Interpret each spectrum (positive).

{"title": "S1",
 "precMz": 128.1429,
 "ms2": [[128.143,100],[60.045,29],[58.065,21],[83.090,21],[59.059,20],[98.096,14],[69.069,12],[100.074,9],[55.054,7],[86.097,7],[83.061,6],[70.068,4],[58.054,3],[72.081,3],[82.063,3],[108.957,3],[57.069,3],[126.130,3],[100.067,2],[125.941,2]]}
Ion C8H18N+, likely [M+H]+ of C8H17N; structure open. It comes off at 857 s.

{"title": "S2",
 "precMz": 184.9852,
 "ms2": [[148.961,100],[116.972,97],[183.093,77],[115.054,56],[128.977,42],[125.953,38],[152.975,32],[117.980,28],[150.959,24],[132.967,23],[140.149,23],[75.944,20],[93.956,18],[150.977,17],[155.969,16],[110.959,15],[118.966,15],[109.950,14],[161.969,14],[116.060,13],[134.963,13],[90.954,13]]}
Likely inorganic or metal-containing ion. (p = 0.65). It comes off at 857 s.

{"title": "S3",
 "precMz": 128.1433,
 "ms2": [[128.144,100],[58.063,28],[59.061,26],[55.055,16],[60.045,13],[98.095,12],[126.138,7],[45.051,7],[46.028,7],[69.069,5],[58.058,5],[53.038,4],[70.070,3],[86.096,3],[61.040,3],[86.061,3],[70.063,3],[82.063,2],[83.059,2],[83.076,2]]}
The ion is C8H18N+. This scan alone may not settle the call. It comes off at 858 s.

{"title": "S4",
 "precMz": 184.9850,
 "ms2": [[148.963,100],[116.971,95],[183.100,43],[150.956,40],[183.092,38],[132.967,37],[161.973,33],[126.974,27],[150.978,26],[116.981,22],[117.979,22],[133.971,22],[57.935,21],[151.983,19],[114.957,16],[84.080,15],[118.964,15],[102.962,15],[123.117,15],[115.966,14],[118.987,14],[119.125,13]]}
Likely inorganic or metal-containing ion. (p = 0.65). It comes off at 859 s.

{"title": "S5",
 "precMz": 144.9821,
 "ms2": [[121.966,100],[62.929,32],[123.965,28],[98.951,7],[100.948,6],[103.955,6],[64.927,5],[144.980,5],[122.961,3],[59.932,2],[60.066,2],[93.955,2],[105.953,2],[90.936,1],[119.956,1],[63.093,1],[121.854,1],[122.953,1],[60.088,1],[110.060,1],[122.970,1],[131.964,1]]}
Likely inorganic or metal-containing ion. (p = 0.80). It comes off at 861 s.

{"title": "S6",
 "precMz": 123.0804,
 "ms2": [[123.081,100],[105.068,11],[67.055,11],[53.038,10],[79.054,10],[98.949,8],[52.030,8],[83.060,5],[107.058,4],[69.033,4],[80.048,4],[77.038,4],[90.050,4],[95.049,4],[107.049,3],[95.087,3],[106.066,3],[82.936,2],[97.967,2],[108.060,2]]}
The ion is C8H11O+. It comes off at 862 s.

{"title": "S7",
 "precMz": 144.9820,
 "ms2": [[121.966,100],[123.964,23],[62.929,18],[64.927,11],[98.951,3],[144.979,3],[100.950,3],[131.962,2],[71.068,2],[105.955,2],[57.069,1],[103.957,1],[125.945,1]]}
Likely inorganic or metal-containing ion. (p = 0.80). It comes off at 863 s.

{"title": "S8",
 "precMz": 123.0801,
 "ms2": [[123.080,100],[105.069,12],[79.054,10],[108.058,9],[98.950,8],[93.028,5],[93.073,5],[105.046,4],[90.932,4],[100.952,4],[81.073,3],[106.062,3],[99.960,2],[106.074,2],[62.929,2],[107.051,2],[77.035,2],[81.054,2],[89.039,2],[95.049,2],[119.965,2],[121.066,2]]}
The ion is C8H11O+. It comes off at 863 s.

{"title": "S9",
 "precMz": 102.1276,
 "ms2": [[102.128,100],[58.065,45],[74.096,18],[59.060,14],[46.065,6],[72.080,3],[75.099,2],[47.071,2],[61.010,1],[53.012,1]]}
[M+H]+ of C6H15N, probably Triethylamine, CCN(CC)CC. Class: Organonitrogen compounds. (p = 0.82). It comes off at 863 s.
Structure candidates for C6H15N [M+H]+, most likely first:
  Triethylamine, CCN(CC)CC 0.82
  something else 0.18
Fragment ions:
  102.128: C6H16N+ precursor
  74.096: C4H12N+ (C2H4 lost)
  72.080: C4H10N+ (C2H6 lost)
  58.065: C3H8N+ (C3H8 lost)
  46.065: C2H8N+ (C4H8 lost)

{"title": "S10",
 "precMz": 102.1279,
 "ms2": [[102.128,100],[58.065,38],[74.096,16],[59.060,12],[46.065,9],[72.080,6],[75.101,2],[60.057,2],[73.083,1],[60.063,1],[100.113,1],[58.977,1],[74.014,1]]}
[M+H]+ of C6H15N, probably Triethylamine, CCN(CC)CC. Class: Organonitrogen compounds. (p = 0.82). It comes off at 865 s.
Structure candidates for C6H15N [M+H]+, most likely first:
  Triethylamine, CCN(CC)CC 0.82
  something else 0.18
Fragment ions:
  102.128: C6H16N+ precursor
  74.096: C4H12N+ (C2H4 lost)
  72.080: C4H10N+ (C2H6 lost)
  58.065: C3H8N+ (C3H8 lost)
  46.065: C2H8N+ (C4H8 lost)

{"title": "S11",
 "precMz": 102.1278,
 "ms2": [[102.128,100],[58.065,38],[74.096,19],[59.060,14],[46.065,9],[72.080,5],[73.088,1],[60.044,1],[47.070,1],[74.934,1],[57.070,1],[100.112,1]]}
[M+H]+ of C6H15N, probably Triethylamine, CCN(CC)CC. Class: Organonitrogen compounds. (p = 0.82). It comes off at 866 s.
Structure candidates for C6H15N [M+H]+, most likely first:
  Triethylamine, CCN(CC)CC 0.82
  something else 0.18
Fragment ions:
  102.128: C6H16N+ precursor
  74.096: C4H12N+ (C2H4 lost)
  72.080: C4H10N+ (C2H6 lost)
  58.065: C3H8N+ (C3H8 lost)
  46.065: C2H8N+ (C4H8 lost)

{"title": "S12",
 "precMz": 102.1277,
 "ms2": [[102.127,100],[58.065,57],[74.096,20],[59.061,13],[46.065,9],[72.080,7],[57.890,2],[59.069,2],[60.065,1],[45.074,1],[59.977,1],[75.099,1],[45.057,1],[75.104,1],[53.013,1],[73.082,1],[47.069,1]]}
[M+H]+ of C6H15N, probably Triethylamine, CCN(CC)CC. Class: Organonitrogen compounds. (p = 0.82). It comes off at 867 s.
Structure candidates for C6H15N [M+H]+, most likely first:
  Triethylamine, CCN(CC)CC 0.82
  something else 0.18
Fragment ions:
  102.127: C6H16N+ precursor
  74.096: C4H12N+ (C2H4 lost)
  72.080: C4H10N+ (C2H6 lost)
  58.065: C3H8N+ (C3H8 lost)
  46.065: C2H8N+ (C4H8 lost)

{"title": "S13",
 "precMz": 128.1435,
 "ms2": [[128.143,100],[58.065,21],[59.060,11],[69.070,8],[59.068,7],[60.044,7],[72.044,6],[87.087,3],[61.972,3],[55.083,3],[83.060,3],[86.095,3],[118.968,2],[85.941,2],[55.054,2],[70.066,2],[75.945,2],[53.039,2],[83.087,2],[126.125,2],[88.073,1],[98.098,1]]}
Ion C8H18N+, likely [M+H]+ of C8H17N; structure open. It comes off at 867 s.

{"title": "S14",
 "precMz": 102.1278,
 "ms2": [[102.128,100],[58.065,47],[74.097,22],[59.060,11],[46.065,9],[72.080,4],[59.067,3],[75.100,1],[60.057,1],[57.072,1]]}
[M+H]+ of C6H15N, probably Triethylamine, CCN(CC)CC. Class: Organonitrogen compounds. (p = 0.82). It comes off at 868 s.
Structure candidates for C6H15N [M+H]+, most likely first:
  Triethylamine, CCN(CC)CC 0.82
  something else 0.18
Fragment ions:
  102.128: C6H16N+ precursor
  74.097: C4H12N+ (C2H4 lost)
  72.080: C4H10N+ (C2H6 lost)
  58.065: C3H8N+ (C3H8 lost)
  46.065: C2H8N+ (C4H8 lost)

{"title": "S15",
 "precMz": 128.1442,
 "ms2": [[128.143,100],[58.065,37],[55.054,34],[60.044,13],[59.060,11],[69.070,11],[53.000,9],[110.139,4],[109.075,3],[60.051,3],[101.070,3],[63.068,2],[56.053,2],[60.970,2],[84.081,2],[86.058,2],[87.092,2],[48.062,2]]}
Losses from the precursor: C3H9N to 69.070. Low-mass fragments fit 84.081 C5H10N+, 69.070 C5H9+, 58.065 C3H8N+, 55.054 C4H7+. It comes off at 868 s.

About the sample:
Source: Dictyotales
Mass spectrometer: UHPLC-ESI-MS qTof
Preparation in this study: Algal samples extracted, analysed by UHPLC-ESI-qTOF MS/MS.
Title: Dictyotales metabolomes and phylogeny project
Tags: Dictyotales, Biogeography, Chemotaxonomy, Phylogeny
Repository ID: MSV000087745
